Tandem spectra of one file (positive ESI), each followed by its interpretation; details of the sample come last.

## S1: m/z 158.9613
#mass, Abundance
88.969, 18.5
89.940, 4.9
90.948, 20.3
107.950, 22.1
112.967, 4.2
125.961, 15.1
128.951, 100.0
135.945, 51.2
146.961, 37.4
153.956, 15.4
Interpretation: Likely inorganic or metal-containing ion. RT = 0.5 min

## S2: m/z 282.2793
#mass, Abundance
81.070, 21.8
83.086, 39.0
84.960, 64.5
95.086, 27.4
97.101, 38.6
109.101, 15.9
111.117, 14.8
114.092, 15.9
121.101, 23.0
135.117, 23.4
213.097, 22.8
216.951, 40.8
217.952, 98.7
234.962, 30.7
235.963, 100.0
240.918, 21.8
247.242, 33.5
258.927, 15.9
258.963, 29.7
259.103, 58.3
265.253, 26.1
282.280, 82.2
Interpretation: Ion formula probably C18H36NO+. Some main peaks are unassigned, so the spectrum may be mixed. RT = 0.6 min

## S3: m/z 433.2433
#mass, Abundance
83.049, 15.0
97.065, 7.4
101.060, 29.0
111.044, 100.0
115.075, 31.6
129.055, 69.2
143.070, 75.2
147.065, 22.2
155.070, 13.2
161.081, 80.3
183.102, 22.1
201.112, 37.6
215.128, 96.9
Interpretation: C21H37O9+; most likely C21H36O9 as [M+H]+. No structure assigned. RT = 0.1 min.
Peak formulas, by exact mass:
83.049 C5H7O+
97.065 C6H9O+
101.060 C5H9O2+
111.044 C6H7O2+
115.075 C6H11O2+
143.070 C7H11O3+
147.065 C6H11O4+
155.070 C8H11O3+
161.081 C7H13O4+
183.102 C10H15O3+
201.112 C10H17O4+
215.128 C11H19O4+

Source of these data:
Source given for the study: environmental samples
MS platform: Q Exactive
Study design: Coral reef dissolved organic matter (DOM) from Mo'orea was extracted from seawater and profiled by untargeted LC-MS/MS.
Material: seawater DOM (PPL extract)
Method: Q Exactive LC-MS/MS, PPL extract
Setting: coral reef, Mo'orea
Data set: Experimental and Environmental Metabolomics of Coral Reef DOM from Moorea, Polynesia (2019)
